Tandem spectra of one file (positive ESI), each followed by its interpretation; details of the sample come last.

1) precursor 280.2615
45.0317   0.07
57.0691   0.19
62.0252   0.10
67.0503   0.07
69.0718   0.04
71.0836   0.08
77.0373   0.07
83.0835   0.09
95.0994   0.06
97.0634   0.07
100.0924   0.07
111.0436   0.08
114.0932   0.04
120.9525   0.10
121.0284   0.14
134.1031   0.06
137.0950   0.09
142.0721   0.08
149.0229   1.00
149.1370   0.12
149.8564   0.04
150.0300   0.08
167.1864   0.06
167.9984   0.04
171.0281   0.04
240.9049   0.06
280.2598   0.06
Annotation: Tentative composition C18H34NO+. This scan alone may not settle the call. Some main peaks are unassigned, so the spectrum may be mixed. Eluted at 20.4 min.

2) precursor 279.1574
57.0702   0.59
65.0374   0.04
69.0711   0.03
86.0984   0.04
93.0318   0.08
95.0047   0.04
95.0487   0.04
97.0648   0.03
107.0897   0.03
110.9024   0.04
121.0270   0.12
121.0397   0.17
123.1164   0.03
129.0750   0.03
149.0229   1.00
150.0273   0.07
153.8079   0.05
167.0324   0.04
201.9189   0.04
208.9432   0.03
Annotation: Tentatively Dibutyl phthalate, CCCCOC(=O)c1ccccc1C(=O)OCCCC or a related isomer (C16H22O4, [M+H]+). This scan alone may not settle the call. Confidence 0.54. Eluted at 20.4 min.
Peaks: 149.0229: C8H5O3+; 57.0702: C4H9+
Candidates for C16H22O4 [M+H]+, with the chance of each: Butyl isobutyl phthalate, CCCCOC(=O)c1ccccc1C(=O)OCC(C)C 0.07; Octyl hydrogen phthalate, CCCCCCCCOC(=O)c1ccccc1C(=O)O 0.05; Diisobutyl phthalate, CC(C)COC(=O)c1ccccc1C(=O)OCC(C)C 0.04; Dibutyl phthalate, CCCCOC(=O)c1ccccc1C(=O)OCCCC 0.04; none of these 0.80

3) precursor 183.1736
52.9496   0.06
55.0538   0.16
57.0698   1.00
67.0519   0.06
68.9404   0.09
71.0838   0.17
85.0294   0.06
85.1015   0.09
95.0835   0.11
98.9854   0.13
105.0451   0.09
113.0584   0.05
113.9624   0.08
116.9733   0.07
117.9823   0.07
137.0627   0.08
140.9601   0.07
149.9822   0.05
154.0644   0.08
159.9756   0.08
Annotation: Composition C12H23O+; not identified further. Confidence 0.97. Eluted at 20.4 min.
Peaks: 85.1015: C6H13+; 57.0698: C4H9+; 55.0538: C4H7+
Candidates, with the chance of each: Dodecanoic acid, CCCCCCCCCCCC(=O)O as [M+H-H2O]+ 0.30; 2,4,5,7-tetramethyloct-6-enal, CC(C)=CC(C)C(C)CC(C)C=O as [M+H]+ 0.03; none of these 0.67

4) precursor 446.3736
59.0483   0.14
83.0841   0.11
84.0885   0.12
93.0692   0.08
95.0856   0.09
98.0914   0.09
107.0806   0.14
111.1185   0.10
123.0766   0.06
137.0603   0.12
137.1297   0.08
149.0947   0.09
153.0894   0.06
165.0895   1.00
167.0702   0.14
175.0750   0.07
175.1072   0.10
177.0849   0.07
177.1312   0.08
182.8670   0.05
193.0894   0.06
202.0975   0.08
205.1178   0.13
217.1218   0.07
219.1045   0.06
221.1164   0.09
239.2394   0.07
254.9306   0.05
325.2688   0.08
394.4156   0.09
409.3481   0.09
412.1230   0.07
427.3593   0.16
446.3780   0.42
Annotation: Low-mass fragments fit 167.0702 C9H11O3+, 95.0856 C7H11+, 93.0692 C7H9+. No formula scored well. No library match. Eluted at 20.7 min.

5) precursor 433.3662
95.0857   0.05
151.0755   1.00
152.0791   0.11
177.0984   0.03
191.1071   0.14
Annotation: Tentative composition C28H49O3+. This scan alone may not settle the call. Confidence 0.80. Eluted at 20.9 min.
Peaks: 191.1071: C12H15O2+; 151.0755: C9H11O2+; 95.0857: C7H11+
Candidates for C28H48O3 [M+H]+, with the chance of each: 13'-Hydroxy-gamma-tocopherol, Cc1c(O)cc2c(c1C)OC(C)(CCCC(C)CCCC(C)CCCC(C)CO)CC2 0.13; none of these 0.87

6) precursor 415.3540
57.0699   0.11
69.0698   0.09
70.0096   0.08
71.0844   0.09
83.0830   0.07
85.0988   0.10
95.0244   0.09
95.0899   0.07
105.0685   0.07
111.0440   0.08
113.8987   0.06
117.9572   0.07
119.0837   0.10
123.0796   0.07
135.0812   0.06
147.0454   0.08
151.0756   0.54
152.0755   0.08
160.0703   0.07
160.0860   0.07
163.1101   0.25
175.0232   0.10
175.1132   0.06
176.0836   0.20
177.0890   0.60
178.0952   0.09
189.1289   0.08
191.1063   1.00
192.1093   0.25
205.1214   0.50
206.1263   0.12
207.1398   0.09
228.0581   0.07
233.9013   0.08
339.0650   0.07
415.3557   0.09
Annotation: Tentative composition C28H47O2+. This scan alone may not settle the call. Confidence 0.76. Eluted at 20.9 min.
Peaks: 415.3557: C28H47O2+ (precursor); 205.1214: C13H17O2+; 191.1063: C12H15O2+; 176.0836: C11H12O2+•; 151.0756: C9H11O2+; 123.0796: C8H11O+; 111.0440: C6H7O2+; 69.0698: C5H9+; 57.0699: C4H9+
Candidates for C28H46O2 [M+H]+, with the chance of each: dehydro-gamma-tocopherol, Cc1c(O)cc2c(c1C)OC(C)(CCCC(C)CCCC(C)CCCC(C)C)C=C2 0.15; CC(=CCC1=CC(=O)C(C)=C(C)C1=O)CCCC(C)CCCC(C)CCCC(C)C 0.04; CC(C)=CCCC(C)CCCC(C)CCCC1(C)CCc2cc(O)c(C)c(C)c2O1 0.04; none of these 0.77

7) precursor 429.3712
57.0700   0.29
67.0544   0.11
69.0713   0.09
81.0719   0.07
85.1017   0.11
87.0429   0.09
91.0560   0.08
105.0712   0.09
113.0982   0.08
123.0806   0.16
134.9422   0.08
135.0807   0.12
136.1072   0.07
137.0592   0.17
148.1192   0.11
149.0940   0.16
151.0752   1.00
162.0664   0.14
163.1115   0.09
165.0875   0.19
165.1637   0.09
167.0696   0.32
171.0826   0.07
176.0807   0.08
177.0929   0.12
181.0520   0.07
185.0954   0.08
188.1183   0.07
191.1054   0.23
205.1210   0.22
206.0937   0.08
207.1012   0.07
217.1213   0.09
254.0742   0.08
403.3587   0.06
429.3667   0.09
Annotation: Tentative composition C29H49O2+. Confidence 0.83. Eluted at 21.0 min.
Peaks: 217.1213: C14H17O2+; 205.1210: C13H17O2+; 191.1054: C12H15O2+; 185.0954: C13H13O+; 165.1637: C12H21+; 163.1115: C11H15O+; 162.0664: C10H10O2+•; 151.0752: C9H11O2+; 137.0592: C8H9O2+; 135.0807: C9H11O+; 123.0806: C8H11O+; 87.0429: C4H7O2+; 85.1017: C6H13+; 67.0544: C5H7+; 57.0700: C4H9+

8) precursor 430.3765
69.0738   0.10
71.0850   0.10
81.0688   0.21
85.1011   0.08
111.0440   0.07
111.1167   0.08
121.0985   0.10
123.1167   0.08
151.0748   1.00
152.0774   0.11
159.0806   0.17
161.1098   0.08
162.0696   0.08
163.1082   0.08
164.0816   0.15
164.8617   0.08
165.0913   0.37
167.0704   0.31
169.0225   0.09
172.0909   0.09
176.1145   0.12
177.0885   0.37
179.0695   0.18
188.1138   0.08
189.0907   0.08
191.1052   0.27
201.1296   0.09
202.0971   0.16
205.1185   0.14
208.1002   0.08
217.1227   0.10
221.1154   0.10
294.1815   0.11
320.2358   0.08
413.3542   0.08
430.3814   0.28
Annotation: Low-mass fragments fit 167.0704 C9H11O3+, 123.1167 C9H15+, 111.1167 C8H15+, 111.0440 C6H7O2+, 85.1011 C6H13+, 71.0850 C5H11+. No formula scored well. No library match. Eluted at 21.0 min.

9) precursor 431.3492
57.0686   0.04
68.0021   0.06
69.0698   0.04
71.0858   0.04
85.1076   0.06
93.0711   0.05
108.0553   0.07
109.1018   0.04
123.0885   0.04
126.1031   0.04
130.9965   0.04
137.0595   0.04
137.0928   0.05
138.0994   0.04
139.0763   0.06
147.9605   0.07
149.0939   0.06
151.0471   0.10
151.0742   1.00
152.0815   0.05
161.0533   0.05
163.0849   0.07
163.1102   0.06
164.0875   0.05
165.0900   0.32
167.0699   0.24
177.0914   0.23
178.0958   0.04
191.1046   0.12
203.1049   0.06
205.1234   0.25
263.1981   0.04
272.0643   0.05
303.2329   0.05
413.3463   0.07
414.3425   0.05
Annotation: Tentative composition C28H47O3+. This scan alone may not settle the call. Confidence 0.87. Eluted at 21.1 min.
Peaks: 177.0914: C11H13O2+; 167.0699: C9H11O3+; 165.0900: C10H13O2+; 151.0742: C9H11O2+; 137.0595: C8H9O2+; 109.1018: C8H13+; 71.0858: C5H11+; 69.0698: C5H9+

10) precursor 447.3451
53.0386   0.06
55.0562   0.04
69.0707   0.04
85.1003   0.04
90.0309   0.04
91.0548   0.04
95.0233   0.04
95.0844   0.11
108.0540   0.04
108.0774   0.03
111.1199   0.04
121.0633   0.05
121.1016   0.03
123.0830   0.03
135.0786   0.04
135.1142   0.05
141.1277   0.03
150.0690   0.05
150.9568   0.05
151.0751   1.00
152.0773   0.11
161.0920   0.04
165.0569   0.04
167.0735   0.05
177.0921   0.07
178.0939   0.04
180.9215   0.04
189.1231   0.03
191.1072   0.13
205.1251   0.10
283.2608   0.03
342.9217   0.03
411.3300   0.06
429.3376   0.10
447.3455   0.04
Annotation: C28H47O4+; most likely C28H46O4 as [M+H]+. No structure assigned. Confidence 0.81. Eluted at 21.9 min.
Peaks: 447.3455: C28H47O4+ (precursor); 191.1072: C12H15O2+; 151.0751: C9H11O2+; 95.0844: C7H11+; 85.1003: C6H13+; 69.0707: C5H9+; 53.0386: C4H5+
Candidates for C28H46O4 [M+H]+, with the chance of each: 13'-Carboxy-gamma-tocopherol, Cc1c(O)cc2c(c1C)OC(C)(CCCC(C)CCCC(C)CCCC(C)C(=O)O)CC2 0.19; COc1cc(C)c2c(c1)CCC(C)(CCCC(C)CCCC(C)CCCC(C)C(=O)O)O2 0.06; none of these 0.75

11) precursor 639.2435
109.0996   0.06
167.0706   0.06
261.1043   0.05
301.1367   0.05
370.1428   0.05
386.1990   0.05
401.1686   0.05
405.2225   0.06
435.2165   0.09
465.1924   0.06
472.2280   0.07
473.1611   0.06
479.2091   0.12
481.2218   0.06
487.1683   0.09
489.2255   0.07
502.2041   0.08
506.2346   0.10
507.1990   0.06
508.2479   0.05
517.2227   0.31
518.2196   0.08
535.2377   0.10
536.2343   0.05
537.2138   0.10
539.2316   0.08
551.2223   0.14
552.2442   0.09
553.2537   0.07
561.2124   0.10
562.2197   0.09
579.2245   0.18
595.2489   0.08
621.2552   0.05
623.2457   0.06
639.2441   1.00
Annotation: Tentative composition C35H35N4O8+. This scan alone may not settle the call. Confidence 0.80. Eluted at 22.0 min.
Peaks: 639.2441: C35H35N4O8+ (precursor); 561.2124: C33H29N4O5+; 518.2196: C33H30N2O4+•; 508.2479: C33H34NO4+; 487.1683: C34H21N3O+•; 479.2091: C34H27N2O+; 401.1686: C21H25N2O6+; 386.1990: C25H26N2O2+•; 370.1428: C24H20NO3+; 261.1043: C5H17N4O8+; 167.0706: C9H11O3+

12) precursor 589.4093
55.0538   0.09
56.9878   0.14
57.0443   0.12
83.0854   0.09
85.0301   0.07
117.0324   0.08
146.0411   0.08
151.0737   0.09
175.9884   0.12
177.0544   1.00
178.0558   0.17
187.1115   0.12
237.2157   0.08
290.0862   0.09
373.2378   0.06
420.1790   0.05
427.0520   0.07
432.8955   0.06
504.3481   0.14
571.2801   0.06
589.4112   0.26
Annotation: Tentative composition C35H57O7+. This scan alone may not settle the call. Confidence 0.78. Eluted at 22.2 min.
Peaks: 589.4112: C35H57O7+ (precursor); 373.2378: C23H33O4+; 187.1115: C13H15O+; 177.0544: C10H9O3+; 117.0324: C8H5O+; 83.0854: C6H11+; 55.0538: C4H7+
Candidates for C35H56O7 [M+H]+, with the chance of each: COc1cc(C=CC(=O)OCC2COC(=O)CCCCCCCCCCCCCCCCCCCCCO2)ccc1O 0.29; none of these 0.71

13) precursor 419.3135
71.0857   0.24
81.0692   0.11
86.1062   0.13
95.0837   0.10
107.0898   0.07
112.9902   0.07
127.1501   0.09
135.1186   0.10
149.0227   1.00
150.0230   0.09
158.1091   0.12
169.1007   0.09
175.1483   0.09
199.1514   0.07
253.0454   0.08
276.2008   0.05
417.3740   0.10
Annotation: C26H43O4+; most likely C26H42O4 as [M+H]+. No structure assigned. Class: Benzene and substituted derivatives. Confidence 0.86. Eluted at 22.5 min.
Peaks: 175.1483: C13H19+; 169.1007: C13H13+; 158.1091: C12H14+•; 149.0227: C8H5O3+; 81.0692: C6H9+; 71.0857: C5H11+
Candidates for C26H42O4 [M+H]+, with the chance of each: Diisononyl phthalate, CC(C)CCCCCCOC(=O)c1ccccc1C(=O)OCCCCCCC(C)C 0.26; bis(4,5,5-trimethylhexyl) benzene-1,2-dicarboxylate, CC(CCCOC(=O)c1ccccc1C(=O)OCCCC(C)C(C)(C)C)C(C)(C)C 0.06; Octyl decyl phthalate, CCCCCCCCCCOC(=O)c1ccccc1C(=O)OCCCCCCCC 0.04; none of these 0.64

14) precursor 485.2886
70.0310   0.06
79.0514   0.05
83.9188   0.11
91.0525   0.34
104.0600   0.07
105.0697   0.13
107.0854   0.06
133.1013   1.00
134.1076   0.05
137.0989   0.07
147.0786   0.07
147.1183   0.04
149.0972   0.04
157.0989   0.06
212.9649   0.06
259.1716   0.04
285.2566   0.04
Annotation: [M+H]+ of C29H40O6; best candidate, uncertain: CCCc1ccc(C2OC(C(O)CO)C3OC(c4ccc(CCC)cc4)OC(CCC)C3O2)cc1. This scan alone may not settle the call. Confidence 0.69. Eluted at 22.8 min.
Peaks: 285.2566: C21H33+; 133.1013: C10H13+; 107.0854: C8H11+; 105.0697: C8H9+
Candidates for C29H40O6 [M+H]+, with the chance of each: CCCc1ccc(C2OC(C(O)CO)C3OC(c4ccc(CCC)cc4)OC(CCC)C3O2)cc1 0.69; none of these 0.31

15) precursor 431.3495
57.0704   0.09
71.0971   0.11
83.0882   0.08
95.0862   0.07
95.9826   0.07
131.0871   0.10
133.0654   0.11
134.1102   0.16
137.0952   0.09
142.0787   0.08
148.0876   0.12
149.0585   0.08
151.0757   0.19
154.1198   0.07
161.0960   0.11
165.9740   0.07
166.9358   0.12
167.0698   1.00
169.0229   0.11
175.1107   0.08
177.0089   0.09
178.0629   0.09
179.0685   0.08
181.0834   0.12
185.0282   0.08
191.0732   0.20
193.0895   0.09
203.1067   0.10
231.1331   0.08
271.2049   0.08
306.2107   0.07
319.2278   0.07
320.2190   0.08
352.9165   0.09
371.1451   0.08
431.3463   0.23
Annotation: Tentative composition C28H47O3+. This scan alone may not settle the call. Confidence 0.88. Eluted at 22.9 min.
Peaks: 431.3463: C28H47O3+ (precursor); 271.2049: C19H27O+; 203.1067: C13H15O2+; 175.1107: C12H15O+; 167.0698: C9H11O3+; 161.0960: C11H13O+; 151.0757: C9H11O2+; 149.0585: C9H9O2+; 148.0876: C10H12O+•; 137.0952: C9H13O+; 133.0654: C9H9O+; 95.0862: C7H11+; 57.0704: C4H9+

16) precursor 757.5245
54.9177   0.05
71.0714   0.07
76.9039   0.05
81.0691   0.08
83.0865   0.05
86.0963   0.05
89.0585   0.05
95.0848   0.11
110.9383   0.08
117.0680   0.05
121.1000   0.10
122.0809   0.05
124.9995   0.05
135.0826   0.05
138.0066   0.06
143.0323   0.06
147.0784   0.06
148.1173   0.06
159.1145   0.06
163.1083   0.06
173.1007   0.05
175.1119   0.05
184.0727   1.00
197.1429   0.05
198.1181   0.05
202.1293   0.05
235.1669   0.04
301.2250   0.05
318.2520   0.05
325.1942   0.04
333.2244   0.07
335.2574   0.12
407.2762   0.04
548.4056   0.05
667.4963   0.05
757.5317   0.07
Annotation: Tentative composition C44H74N2O6P+. Confidence 0.58. Eluted at 23.1 min.
Peaks: 757.5317: C44H74N2O6P+ (precursor); 667.4963: C41H68N2O3P+; 548.4056: C29H59NO6P+; 335.2574: C21H35O3+; 325.1942: C25H25+; 184.0727: C5H15NO4P+; 175.1119: C12H15O+; 163.1083: C6H15N2O3+; 124.9995: C2H6O4P+; 122.0809: C4H12NO3+; 121.1000: C9H13+; 95.0848: C7H11+; 86.0963: C5H12N+; 81.0691: C6H9+

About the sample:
Acquired on: Bruker Daltonics maXis series
Method: concentrated injection, positive mode
Run type: pooled QC
Data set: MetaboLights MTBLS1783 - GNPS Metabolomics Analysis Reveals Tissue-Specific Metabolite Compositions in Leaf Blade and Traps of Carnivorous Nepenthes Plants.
